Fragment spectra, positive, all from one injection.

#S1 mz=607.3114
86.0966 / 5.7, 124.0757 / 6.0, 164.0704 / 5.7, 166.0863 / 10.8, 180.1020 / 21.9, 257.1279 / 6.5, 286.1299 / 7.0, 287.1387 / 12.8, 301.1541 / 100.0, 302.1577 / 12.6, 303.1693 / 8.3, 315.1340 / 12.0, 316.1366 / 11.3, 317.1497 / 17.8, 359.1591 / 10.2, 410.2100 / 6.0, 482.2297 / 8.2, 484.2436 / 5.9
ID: Ion C33H43N4O7+, likely [M+H]+ of C33H42N4O7; structure open. (p = 0.71). Observed at 237 s.
Peak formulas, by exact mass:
484.2436 C26H34N3O6+
482.2297 C26H32N3O6+
359.1591 C19H23N2O5+
317.1497 C17H21N2O4+
316.1366 C12H20N4O6+•
315.1340 C17H19N2O4+
303.1693 C17H23N2O3+
301.1541 C17H21N2O3+
287.1387 C16H19N2O3+
286.1299 C13H20NO6+
257.1279 C15H17N2O2+
180.1020 C10H14NO2+
166.0863 C9H12NO2+
164.0704 C9H10NO2+
124.0757 C7H10NO+
86.0966 C5H12N+

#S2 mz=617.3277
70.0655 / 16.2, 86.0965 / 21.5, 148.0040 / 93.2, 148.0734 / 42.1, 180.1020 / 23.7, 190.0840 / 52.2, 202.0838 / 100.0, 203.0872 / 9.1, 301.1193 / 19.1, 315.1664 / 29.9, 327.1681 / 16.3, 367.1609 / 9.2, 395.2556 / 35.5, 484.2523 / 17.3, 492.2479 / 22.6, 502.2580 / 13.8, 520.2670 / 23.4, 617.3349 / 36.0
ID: Fragments with one fitting formula: 86.0965 C5H12N+, 70.0655 C4H8N+. Formula: undetermined. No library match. Observed at 238 s.

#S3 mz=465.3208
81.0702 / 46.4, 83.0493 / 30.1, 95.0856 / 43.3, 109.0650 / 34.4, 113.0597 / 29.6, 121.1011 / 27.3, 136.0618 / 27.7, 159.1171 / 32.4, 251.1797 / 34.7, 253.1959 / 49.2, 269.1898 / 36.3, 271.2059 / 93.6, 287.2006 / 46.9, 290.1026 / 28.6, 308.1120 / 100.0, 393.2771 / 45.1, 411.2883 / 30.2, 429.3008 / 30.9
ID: Tentative composition C27H45O6+. Class: Steroids and steroid derivatives. (p = 0.74). Observed at 238 s.
Peak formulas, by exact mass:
429.3008 C27H41O4+
411.2883 C27H39O3+
287.2006 C19H27O2+
271.2059 C19H27O+
253.1959 C19H25+
251.1797 C19H23+
159.1171 C12H15+
121.1011 C9H13+
113.0597 C6H9O2+
109.0650 C7H9O+
95.0856 C7H11+
83.0493 C5H7O+
81.0702 C6H9+

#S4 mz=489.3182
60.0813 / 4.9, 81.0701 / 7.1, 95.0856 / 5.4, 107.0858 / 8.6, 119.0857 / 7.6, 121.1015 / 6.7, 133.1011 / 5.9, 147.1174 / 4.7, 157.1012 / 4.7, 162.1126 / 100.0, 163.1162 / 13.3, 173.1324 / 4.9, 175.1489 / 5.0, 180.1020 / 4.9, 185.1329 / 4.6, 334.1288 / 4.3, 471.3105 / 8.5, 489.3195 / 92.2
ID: Tentative composition C27H46NaO6+. A better scan would help confirm this. Much of the strong signal is not assigned to this ion. Observed at 238 s.

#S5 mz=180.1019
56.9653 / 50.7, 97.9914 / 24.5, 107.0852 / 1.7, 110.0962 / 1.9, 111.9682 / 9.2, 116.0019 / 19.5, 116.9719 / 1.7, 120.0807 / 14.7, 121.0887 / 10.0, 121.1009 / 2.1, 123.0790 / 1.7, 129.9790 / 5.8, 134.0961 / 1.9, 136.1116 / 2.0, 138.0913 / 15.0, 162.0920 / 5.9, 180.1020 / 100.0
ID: Composition C10H14NO2+; not identified further. Observed at 239 s.

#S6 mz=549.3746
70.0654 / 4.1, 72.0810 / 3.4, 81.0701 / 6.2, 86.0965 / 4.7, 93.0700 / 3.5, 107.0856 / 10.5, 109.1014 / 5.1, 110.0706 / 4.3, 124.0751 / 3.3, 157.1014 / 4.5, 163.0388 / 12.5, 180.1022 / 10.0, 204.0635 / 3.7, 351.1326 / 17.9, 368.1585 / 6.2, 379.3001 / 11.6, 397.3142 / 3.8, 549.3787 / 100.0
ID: Fragments with one fitting formula: 157.1014 C12H13+, 110.0706 C5H8N3+, 109.1014 C8H13+, 107.0856 C8H11+, 93.0700 C7H9+, 86.0965 C5H12N+, 81.0701 C6H9+, 72.0810 C4H10N+, 70.0654 C4H8N+. Formula: undetermined. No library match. Observed at 239 s.

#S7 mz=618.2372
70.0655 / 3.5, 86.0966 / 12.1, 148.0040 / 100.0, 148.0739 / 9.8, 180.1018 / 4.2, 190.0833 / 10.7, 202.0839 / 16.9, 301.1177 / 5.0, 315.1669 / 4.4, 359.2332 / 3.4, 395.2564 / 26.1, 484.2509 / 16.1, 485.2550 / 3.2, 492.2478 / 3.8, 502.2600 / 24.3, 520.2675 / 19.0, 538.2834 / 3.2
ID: Tentatively 3-Sulfocholyltaurine, CC(CCC(=O)NCCS(=O)(=O)O)C1CCC2C3C(O)CC4CC(OS(=O)(=O)O)CCC4(C)C3CC(O)C12C or a related isomer (C26H45NO10S2, [M+Na]+). (p = 0.51). Observed at 240 s.
Peak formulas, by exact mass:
502.2600 C25H42O8S+•
202.0839 C10H13NNaO2+
190.0833 C9H13NNaO2+
180.1018 C10H14NO2+
148.0739 C7H11NNaO+
86.0966 C5H12N+
Possible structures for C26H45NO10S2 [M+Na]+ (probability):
0.13 3-Sulfocholyltaurine, CC(CCC(=O)NCCS(=O)(=O)O)C1CCC2C3C(O)CC4CC(OS(=O)(=O)O)CCC4(C)C3CC(O)C12C
0.09 CC(CCC(=O)NCCS(=O)(=O)O)C1CCC2C3C(OS(=O)(=O)O)CC4CC(O)CCC4(C)C3CC(O)C12C
0.07 CC(CCC(=O)NCCS(=O)(=O)O)C1CCC2C3C(OS(=O)(=O)O)C(O)C4CC(O)CCC4(C)C3CCC12C
0.71 other

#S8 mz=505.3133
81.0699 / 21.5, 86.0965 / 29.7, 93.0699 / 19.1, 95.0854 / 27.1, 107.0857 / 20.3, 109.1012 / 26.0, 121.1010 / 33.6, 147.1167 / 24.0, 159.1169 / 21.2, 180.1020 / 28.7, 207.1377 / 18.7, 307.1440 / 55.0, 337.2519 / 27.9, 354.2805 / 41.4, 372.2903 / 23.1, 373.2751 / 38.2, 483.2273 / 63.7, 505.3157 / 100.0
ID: Fragments with one fitting formula: 159.1169 C12H15+, 147.1167 C11H15+, 121.1010 C9H13+, 109.1012 C8H13+, 107.0857 C8H11+, 95.0854 C7H11+, 93.0699 C7H9+, 86.0965 C5H12N+, 81.0699 C6H9+. Formula: undetermined. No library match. Observed at 240 s.

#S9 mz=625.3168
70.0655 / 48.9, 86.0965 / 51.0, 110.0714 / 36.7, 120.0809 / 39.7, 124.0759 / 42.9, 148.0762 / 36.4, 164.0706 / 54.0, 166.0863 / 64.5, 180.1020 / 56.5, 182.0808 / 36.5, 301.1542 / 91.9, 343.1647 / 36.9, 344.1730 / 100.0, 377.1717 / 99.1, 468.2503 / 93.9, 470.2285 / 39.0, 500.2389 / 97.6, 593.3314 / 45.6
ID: Fragments with one fitting formula: 124.0759 C7H10NO+, 120.0809 C8H10N+, 110.0714 C5H8N3+, 86.0965 C5H12N+, 70.0655 C4H8N+. Formula: undetermined. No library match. Observed at 240 s.

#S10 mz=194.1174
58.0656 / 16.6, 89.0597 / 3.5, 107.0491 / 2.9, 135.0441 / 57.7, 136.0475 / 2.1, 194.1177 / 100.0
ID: [M]+ of C11H16NO2; best candidate, uncertain: (4-carboxyphenyl)methyl-trimethylazanium, C[N+](C)(C)Cc1ccc(C(=O)O)cc1. (p = 0.57). Observed at 241 s.
Peak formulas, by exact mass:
194.1177 C11H16NO2+ (precursor)
135.0441 C8H7O2+
107.0491 C7H7O+
58.0656 C3H8N+
Possible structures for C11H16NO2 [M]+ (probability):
0.57 (4-carboxyphenyl)methyl-trimethylazanium, C[N+](C)(C)Cc1ccc(C(=O)O)cc1
0.06 (3-carboxyphenyl)methyl-trimethylazanium, C[N+](C)(C)Cc1cccc(C(=O)O)c1
0.37 other

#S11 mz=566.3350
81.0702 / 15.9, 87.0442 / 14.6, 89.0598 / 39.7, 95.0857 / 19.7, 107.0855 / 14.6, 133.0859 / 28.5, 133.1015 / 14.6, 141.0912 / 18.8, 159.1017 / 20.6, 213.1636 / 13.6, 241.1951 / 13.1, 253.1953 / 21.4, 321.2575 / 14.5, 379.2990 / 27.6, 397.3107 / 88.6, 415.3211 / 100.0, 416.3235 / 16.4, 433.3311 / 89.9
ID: Tentative composition C27H52NO9S+. Observed at 242 s.

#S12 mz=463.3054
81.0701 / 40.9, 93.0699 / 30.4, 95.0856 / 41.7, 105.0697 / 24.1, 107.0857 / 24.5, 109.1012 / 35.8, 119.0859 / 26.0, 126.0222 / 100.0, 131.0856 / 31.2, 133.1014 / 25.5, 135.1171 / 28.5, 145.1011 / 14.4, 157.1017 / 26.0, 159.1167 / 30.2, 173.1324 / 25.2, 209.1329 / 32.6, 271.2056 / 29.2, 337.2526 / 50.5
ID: Tentative composition C27H43O6+. Another ion of the same compound would help confirm this. (p = 0.90). Observed at 242 s.
Peak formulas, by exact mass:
337.2526 C24H33O+
271.2056 C19H27O+
209.1329 C16H17+
173.1324 C13H17+
159.1167 C12H15+
157.1017 C12H13+
145.1011 C11H13+
135.1171 C10H15+
133.1014 C10H13+
131.0856 C10H11+
119.0859 C9H11+
109.1012 C8H13+
107.0857 C8H11+
105.0697 C8H9+
95.0856 C7H11+
93.0699 C7H9+
81.0701 C6H9+

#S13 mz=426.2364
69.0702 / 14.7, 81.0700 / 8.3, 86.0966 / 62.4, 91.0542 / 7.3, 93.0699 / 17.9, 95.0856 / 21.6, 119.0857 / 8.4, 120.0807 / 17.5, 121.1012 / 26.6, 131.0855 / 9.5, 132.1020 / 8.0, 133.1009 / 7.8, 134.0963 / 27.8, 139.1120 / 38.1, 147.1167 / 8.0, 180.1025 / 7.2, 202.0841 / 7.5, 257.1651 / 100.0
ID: Fragments with one fitting formula: 147.1167 C11H15+, 139.1120 C9H15O+, 134.0963 C9H12N+, 133.1009 C10H13+, 132.1020 C6H14NO2+, 131.0855 C10H11+, 121.1012 C9H13+, 120.0807 C8H10N+, 119.0857 C9H11+, 95.0856 C7H11+, 93.0699 C7H9+, 91.0542 C7H7+, 86.0966 C5H12N+, 81.0700 C6H9+, 69.0702 C5H9+. Ranked ion formulas (unconfirmed): C22H33N3NaO4+ (score 0.08, explains 97%). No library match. Observed at 242 s.

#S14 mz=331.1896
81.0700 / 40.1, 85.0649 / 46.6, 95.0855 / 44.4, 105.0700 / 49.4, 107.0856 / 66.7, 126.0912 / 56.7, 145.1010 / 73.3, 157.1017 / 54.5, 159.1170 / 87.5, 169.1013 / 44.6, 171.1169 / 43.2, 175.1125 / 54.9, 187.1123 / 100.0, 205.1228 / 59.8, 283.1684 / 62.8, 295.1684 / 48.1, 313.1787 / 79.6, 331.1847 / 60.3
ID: Neutral losses: H2O to 313.1787, 2 H2O to 295.1684. Fragments with one fitting formula: 171.1169 C13H15+, 169.1013 C13H13+, 159.1170 C12H15+, 157.1017 C12H13+, 145.1010 C11H13+, 126.0912 C7H12NO+, 107.0856 C8H11+, 105.0700 C8H9+, 95.0855 C7H11+, 85.0649 C5H9O+, 81.0700 C6H9+. Formula: undetermined. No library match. Observed at 243 s.

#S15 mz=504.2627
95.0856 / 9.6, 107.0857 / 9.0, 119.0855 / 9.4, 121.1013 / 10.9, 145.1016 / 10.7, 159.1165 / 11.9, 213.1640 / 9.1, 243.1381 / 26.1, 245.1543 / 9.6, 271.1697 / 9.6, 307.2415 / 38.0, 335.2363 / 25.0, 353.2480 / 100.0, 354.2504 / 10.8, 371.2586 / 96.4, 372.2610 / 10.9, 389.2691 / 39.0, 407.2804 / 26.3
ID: Ion C24H42NO8S+, likely [M+NH4]+ of C24H38O8S; structure open. Observed at 243 s.

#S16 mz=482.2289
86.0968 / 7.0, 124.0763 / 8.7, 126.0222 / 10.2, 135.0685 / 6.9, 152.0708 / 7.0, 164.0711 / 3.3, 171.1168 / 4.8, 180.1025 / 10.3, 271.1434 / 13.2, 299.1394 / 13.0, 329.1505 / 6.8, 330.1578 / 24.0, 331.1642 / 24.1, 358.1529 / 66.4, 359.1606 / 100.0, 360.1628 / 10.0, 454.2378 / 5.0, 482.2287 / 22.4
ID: Ion C26H32N3O6+, likely [M+H]+ of C26H31N3O6; structure open. (p = 0.77). Observed at 243 s.
Peak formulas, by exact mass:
482.2287 C26H32N3O6+ (precursor)
359.1606 C19H23N2O5+
358.1529 C19H22N2O5+•
331.1642 C18H23N2O4+
330.1578 C18H22N2O4+•
329.1505 C18H21N2O4+
299.1394 C17H19N2O3+
271.1434 C16H19N2O2+
180.1025 C10H14NO2+
171.1168 C13H15+
152.0708 C8H10NO2+
124.0763 C7H10NO+
86.0968 C5H12N+

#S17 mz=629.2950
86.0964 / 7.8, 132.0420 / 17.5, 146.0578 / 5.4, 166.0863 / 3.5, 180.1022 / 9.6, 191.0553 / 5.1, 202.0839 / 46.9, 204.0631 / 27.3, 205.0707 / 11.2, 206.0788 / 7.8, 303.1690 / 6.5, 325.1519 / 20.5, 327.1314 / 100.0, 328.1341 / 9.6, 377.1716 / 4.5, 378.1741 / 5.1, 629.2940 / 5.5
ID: Ion C33H42N4NaO7+, likely [M+Na]+ of C33H42N4O7; structure open. (p = 0.71). Observed at 243 s.
Peak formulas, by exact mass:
629.2940 C33H42N4NaO7+ (precursor)
303.1690 C15H24N2NaO3+
206.0788 C9H13NNaO3+
204.0631 C9H11NNaO3+
202.0839 C10H13NNaO2+
191.0553 C7H11O6+
180.1022 C10H14NO2+
146.0578 C7H9NNaO+
132.0420 C6H7NNaO+
86.0964 C5H12N+

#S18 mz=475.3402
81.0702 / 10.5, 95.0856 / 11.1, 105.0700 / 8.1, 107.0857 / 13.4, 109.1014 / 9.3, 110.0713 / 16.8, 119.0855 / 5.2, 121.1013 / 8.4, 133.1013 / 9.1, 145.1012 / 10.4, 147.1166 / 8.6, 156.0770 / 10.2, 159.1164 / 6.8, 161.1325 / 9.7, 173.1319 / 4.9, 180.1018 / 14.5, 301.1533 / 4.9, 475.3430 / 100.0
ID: Fragments with one fitting formula: 173.1319 C13H17+, 161.1325 C12H17+, 159.1164 C12H15+, 156.0770 C6H10N3O2+, 147.1166 C11H15+, 145.1012 C11H13+, 133.1013 C10H13+, 121.1013 C9H13+, 119.0855 C9H11+, 110.0713 C5H8N3+, 109.1014 C8H13+, 107.0857 C8H11+, 105.0700 C8H9+, 95.0856 C7H11+, 81.0702 C6H9+. Formula: undetermined. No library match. Observed at 243 s.

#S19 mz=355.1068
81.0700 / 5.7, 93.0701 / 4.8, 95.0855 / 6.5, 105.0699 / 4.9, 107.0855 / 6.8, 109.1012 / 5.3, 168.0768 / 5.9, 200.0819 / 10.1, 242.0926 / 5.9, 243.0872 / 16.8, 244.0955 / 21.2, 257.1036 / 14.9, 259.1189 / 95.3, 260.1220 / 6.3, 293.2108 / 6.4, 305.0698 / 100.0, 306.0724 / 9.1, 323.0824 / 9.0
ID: Ion C14H19N4O5S+, likely [M+H]+ of C14H18N4O5S; structure open. (p = 0.83). Observed at 244 s.
Peak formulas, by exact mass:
323.0824 C13H15N4O4S+
305.0698 C13H13N4O3S+
259.1189 C13H15N4O2+
257.1036 C13H13N4O2+
244.0955 C12H12N4O2+•
243.0872 C12H11N4O2+
242.0926 C13H12N3O2+
200.0819 C11H10N3O+
168.0768 C7H10N3O2+
109.1012 C8H13+
107.0855 C8H11+
105.0699 C8H9+
95.0855 C7H11+
93.0701 C7H9+
81.0700 C6H9+

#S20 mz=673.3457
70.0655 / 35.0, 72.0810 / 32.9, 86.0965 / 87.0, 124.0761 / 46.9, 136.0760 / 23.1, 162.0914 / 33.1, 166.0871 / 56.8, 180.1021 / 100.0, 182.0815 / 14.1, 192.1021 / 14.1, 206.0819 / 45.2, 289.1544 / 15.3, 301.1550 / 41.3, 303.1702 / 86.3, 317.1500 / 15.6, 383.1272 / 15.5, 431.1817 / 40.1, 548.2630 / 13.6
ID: Fragments with one fitting formula: 166.0871 C9H12NO2+, 136.0760 C8H10NO+, 124.0761 C7H10NO+, 86.0965 C5H12N+, 72.0810 C4H10N+, 70.0655 C4H8N+. Formula: undetermined. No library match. Observed at 244 s.

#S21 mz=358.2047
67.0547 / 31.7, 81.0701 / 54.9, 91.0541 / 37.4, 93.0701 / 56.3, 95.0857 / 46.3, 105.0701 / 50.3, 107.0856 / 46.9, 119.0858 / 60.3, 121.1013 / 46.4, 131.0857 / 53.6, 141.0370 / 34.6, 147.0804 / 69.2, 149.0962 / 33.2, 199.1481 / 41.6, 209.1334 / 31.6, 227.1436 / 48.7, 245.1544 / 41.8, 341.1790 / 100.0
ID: Neutral losses: NH3 to 341.1790. Ranked ion formulas (unconfirmed): C18H32NO4S+ (score 0.75, explains 100%); C21H29ClN3+ (score 0.25, explains 87%). Under C18H32NO4S+: fragment formulas: 341.1790 C18H29O4S+, 245.1544 C16H21O2+, 227.1436 C16H19O+, 209.1334 C16H17+, 199.1481 C15H19+, 149.0962 C10H13O+, 147.0804 C10H11O+, 141.0370 C7H9OS+, 131.0857 C10H11+, 121.1013 C9H13+, 119.0858 C9H11+, 107.0856 C8H11+, 105.0701 C8H9+, 95.0857 C7H11+, 93.0701 C7H9+, 91.0541 C7H7+, 81.0701 C6H9+, 67.0547 C5H7+. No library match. Observed at 245 s.

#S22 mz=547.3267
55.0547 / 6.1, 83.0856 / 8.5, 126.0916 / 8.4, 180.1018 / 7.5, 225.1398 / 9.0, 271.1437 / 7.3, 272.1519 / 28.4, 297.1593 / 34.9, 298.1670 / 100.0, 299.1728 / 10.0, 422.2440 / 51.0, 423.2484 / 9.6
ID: Fragments with one fitting formula: 126.0916 C7H12NO+, 83.0856 C6H11+, 55.0547 C4H7+. Formula: undetermined. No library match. Observed at 245 s.

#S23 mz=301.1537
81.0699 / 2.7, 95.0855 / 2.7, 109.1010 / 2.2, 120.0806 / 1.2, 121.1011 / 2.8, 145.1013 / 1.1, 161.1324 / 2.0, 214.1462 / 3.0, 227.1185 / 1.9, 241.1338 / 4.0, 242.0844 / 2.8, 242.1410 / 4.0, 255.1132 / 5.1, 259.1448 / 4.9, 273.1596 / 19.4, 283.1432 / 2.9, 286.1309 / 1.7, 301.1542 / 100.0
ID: Neutral losses: H2O to 283.1432, CO to 273.1596, C2H4O2 to 241.1338. Ranked ion formulas (unconfirmed): C17H21N2O3+ (score 0.83, explains 95%). Top candidate: [M+H]+ of C17H20N2O3. Under C17H21N2O3+: fragments: 283.1432 C17H19N2O2+, 273.1596 C16H21N2O2+, 259.1448 C15H19N2O2+, 255.1132 C15H15N2O2+, 241.1338 C15H17N2O+, 227.1185 C14H15N2O+, 161.1324 C12H17+, 145.1013 C11H13+, 121.1011 C9H13+, 120.0806 C8H10N+, 109.1010 C8H13+, 95.0855 C7H11+, 81.0699 C6H9+. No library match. Observed at 245 s.

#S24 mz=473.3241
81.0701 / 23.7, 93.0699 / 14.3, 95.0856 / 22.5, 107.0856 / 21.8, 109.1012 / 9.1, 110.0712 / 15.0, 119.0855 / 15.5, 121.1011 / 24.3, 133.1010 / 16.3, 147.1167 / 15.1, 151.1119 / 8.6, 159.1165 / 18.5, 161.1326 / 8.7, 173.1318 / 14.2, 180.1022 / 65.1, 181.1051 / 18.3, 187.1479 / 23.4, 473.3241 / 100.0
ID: Ion C27H46NaO5+, likely [M+Na]+ of C27H46O5; structure open. (p = 0.86). Observed at 245 s.
Peak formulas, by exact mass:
473.3241 C27H46NaO5+ (precursor)
187.1479 C14H19+
173.1318 C13H17+
161.1326 C12H17+
159.1165 C12H15+
151.1119 C10H15O+
147.1167 C11H15+
133.1010 C10H13+
121.1011 C9H13+
119.0855 C9H11+
109.1012 C8H13+
107.0856 C8H11+
95.0856 C7H11+
93.0699 C7H9+
81.0701 C6H9+

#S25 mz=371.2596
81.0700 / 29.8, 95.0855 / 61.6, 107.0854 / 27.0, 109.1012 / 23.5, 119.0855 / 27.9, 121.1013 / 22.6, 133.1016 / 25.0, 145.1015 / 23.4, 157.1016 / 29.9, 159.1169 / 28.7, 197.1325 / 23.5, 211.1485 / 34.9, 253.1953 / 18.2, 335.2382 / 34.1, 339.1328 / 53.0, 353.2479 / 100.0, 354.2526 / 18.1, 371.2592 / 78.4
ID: Neutral losses: 2 H2O to 335.2382. Fragments with one fitting formula: 159.1169 C12H15+, 157.1016 C12H13+, 145.1015 C11H13+, 133.1016 C10H13+, 121.1013 C9H13+, 119.0855 C9H11+, 109.1012 C8H13+, 107.0854 C8H11+, 95.0855 C7H11+, 81.0700 C6H9+. Formula: undetermined. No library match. Observed at 246 s.
